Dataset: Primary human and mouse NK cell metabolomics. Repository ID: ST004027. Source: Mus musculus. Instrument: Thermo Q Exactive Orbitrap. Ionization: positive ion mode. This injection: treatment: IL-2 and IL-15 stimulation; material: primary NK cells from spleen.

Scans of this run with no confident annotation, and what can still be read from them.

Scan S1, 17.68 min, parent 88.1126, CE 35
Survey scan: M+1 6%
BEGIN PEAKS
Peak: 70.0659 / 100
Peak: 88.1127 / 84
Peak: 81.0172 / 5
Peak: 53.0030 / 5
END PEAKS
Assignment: Best ion formula, uncertain: C5H14N+.

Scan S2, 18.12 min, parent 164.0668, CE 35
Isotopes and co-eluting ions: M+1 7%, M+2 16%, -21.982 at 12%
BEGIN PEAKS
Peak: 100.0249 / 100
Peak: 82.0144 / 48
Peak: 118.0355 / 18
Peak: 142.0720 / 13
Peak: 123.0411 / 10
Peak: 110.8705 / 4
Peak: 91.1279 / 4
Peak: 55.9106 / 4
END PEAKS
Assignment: Reads as magnesium adduct ion (MgC6H10N3O+).

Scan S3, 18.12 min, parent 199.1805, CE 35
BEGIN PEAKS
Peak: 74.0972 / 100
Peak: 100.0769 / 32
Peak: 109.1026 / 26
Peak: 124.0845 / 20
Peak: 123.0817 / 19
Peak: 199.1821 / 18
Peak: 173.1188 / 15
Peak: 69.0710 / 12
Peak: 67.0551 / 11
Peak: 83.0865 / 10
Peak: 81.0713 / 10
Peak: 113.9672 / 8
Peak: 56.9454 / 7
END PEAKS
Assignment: Ion C11H23N2O+, likely [M+H]+ of C11H22N2O; structure open. Class: Organic carbonic acids and derivatives. The spectrum may be mixed.
Ranked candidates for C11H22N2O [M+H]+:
  3-cyclohexyl-1,1-diethylurea, CCN(CC)C(=O)NC1CCCCC1 0.20
  other 0.80
Fragment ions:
  m/z 67.0551 C5H7+ loss of C6H16N2O
  m/z 69.0710 C5H9+ loss of C6H14N2O
  m/z 74.0972 C4H12N+ loss of C7H11NO
  m/z 81.0713 C6H9+ loss of C5H14N2O
  m/z 83.0865 C6H11+ loss of C5H12N2O
  m/z 100.0769 C5H10NO+ loss of C6H13N
  m/z 109.1026 C8H13+ loss of C3H10N2O
  m/z 199.1821 C11H23N2O+ precursor

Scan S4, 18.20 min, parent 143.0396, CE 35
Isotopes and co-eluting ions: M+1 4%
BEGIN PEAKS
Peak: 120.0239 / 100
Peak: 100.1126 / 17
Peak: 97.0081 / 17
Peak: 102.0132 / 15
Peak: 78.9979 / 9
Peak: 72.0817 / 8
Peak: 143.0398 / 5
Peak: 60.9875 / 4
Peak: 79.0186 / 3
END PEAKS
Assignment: Unknown.

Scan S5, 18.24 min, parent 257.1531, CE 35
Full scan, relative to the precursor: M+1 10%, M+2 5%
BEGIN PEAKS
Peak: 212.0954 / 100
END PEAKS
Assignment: Best ion formula, uncertain: C12H21N2O4+. This ion alone may not settle the call. Much of the strong signal is not assigned to this ion.

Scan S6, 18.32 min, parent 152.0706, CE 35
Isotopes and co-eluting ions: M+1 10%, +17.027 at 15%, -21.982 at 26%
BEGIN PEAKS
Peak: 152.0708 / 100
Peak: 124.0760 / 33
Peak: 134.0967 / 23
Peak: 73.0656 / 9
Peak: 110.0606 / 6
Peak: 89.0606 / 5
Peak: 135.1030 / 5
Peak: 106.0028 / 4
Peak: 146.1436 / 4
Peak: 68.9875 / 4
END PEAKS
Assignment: The ion is C8H10NO2+.

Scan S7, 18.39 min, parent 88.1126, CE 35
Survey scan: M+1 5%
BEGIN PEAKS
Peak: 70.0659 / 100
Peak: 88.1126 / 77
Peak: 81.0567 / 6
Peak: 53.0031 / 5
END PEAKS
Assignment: Best ion formula, uncertain: C5H14N+.

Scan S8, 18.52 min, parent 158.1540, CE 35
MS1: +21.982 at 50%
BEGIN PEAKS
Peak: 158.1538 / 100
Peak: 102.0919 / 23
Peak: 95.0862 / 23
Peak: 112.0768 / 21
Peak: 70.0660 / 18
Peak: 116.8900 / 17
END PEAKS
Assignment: Ion C9H20NO+, likely [M+H]+ of C9H19NO; structure open.
Ranked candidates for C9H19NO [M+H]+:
  1-methoxy-N,5-dimethylhex-5-en-3-amine, C=C(C)CC(CCOC)NC 0.09
  N-(1-methoxypropan-2-yl)-3-methylbut-3-en-1-amine, C=C(C)CCNC(C)COC 0.03
  other 0.88
Fragment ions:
  m/z 70.0660 C4H8N+ loss of C5H12O
  m/z 95.0862 C7H11+ loss of C2H9NO
  m/z 102.0919 C5H12NO+ loss of C4H8
  m/z 158.1538 C9H20NO+ precursor

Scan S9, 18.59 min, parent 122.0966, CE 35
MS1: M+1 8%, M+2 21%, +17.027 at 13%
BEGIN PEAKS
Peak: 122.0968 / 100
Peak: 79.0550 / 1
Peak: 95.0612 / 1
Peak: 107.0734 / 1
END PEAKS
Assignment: Ion C8H12N+, likely [M+H]+ of C8H11N; structure open.
Ranked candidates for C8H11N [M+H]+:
  3,5-Xylidine, Cc1cc(C)cc(N)c1 0.30
  2,5-Xylidine, Cc1ccc(C)c(N)c1 0.10
  2,4,6-Trimethylpyridine, Cc1cc(C)nc(C)c1 0.09
  other 0.51
Fragment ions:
  m/z 79.0550 C6H7+ loss of C2H5N
  m/z 122.0968 C8H12N+ precursor

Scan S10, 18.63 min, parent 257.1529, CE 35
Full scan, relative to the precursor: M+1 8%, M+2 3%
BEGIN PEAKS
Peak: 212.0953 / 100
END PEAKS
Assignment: Neutral losses: C2H7N to 212.0953.

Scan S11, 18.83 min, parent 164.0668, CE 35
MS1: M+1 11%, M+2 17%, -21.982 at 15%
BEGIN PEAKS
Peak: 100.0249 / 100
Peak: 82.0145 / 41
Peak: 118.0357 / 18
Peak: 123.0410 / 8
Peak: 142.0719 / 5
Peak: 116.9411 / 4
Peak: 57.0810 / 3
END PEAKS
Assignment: Reads as magnesium adduct ion (MgC6H10N3O+).

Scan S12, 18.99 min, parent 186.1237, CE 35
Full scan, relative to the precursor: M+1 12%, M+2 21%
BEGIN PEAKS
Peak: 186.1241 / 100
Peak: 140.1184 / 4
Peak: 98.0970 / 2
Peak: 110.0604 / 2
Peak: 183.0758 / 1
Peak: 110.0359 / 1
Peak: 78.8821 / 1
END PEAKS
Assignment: Best ion formula, uncertain: C8H16N3O2+. This spectrum alone may not be enough to confirm it.
Fragment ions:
  m/z 98.0970 C6H12N+ loss of C2H4N2O2
  m/z 110.0604 C6H8NO+ loss of C2H8N2O
  m/z 140.1184 C7H14N3+ loss of CH2O2
  m/z 186.1241 C8H16N3O2+ precursor

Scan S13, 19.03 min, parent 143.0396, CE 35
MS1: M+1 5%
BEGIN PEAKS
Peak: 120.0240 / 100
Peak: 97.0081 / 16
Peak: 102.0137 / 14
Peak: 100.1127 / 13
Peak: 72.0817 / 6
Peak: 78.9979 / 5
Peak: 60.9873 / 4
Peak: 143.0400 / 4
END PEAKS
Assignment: Not annotated.

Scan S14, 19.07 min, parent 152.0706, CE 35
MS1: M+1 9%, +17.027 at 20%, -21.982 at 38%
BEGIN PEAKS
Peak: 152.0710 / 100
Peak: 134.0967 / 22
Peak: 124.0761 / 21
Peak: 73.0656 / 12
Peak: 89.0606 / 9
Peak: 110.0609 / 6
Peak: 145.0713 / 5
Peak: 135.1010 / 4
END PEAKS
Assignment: The ion is C8H10NO2+.

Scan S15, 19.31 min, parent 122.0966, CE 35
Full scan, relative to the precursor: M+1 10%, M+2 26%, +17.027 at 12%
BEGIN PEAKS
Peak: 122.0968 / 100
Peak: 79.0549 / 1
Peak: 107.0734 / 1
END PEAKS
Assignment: Best ion formula, uncertain: C8H12N+. Possibly formed in the source.
Fragment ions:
  m/z 79.0549 C6H7+ loss of C2H5N
  m/z 122.0968 C8H12N+ precursor

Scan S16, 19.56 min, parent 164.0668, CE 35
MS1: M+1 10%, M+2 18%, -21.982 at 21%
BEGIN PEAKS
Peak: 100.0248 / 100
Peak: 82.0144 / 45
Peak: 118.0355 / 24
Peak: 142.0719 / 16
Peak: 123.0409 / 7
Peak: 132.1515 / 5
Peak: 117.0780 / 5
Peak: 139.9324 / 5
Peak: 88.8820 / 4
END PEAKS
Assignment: Reads as magnesium adduct ion (MgC6H10N3O+).

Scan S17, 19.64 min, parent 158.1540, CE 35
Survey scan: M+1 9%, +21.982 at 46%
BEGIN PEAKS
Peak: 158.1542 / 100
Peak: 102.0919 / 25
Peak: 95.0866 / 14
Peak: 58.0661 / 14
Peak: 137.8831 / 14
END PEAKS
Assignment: Ion C9H20NO+, likely [M+H]+ of C9H19NO; structure open.
Fragment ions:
  m/z 58.0661 C3H8N+ loss of C6H12O
  m/z 95.0866 C7H11+ loss of C2H9NO
  m/z 102.0919 C5H12NO+ loss of C4H8
  m/z 158.1542 C9H20NO+ precursor

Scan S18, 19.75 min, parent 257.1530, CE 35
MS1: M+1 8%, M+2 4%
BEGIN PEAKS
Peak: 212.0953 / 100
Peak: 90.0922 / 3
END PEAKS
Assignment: Best ion formula, uncertain: C12H21N2O4+. This ion alone may not settle the call. Much of the strong signal is not assigned to this ion.

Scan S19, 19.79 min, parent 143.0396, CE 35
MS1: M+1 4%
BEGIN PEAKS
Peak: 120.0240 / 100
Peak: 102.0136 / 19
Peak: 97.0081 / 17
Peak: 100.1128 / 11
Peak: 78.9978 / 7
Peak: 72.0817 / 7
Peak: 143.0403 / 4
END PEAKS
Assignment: Unknown.

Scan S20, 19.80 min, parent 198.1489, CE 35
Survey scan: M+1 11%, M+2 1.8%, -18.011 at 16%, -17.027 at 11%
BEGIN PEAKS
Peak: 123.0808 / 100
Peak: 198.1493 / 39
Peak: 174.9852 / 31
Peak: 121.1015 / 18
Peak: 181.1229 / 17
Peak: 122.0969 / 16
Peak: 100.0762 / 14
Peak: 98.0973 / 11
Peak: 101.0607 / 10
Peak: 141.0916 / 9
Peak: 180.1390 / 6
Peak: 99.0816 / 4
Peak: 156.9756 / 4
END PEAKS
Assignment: Ion C11H20NO2+, likely [M+H]+ of C11H19NO2; structure open.
Fragment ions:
  m/z 98.0973 C6H12N+ loss of C5H8O2
  m/z 99.0816 C6H11O+ loss of C5H9NO
  m/z 100.0762 C5H10NO+ loss of C6H10O
  m/z 101.0607 C5H9O2+ loss of C6H11N
  m/z 121.1015 C9H13+ loss of C2H7NO2
  m/z 122.0969 C8H12N+ loss of C3H8O2
  m/z 123.0808 C8H11O+ loss of C3H9NO
  m/z 141.0916 C8H13O2+ loss of C3H7N
  m/z 180.1390 C11H18NO+ loss of H2O
  m/z 181.1229 C11H17O2+ loss of NH3
  m/z 198.1493 C11H20NO2+ precursor

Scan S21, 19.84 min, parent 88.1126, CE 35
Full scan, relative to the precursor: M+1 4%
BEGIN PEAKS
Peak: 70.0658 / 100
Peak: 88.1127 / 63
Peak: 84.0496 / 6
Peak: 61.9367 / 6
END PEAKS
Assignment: Best ion formula, uncertain: C5H14N+.

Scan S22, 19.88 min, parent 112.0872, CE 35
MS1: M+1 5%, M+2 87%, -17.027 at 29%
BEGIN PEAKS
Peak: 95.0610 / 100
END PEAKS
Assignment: Best ion formula, uncertain: C5H10N3+. This ion alone may not settle the call.
Fragment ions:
  m/z 95.0610 C5H7N2+ loss of NH3
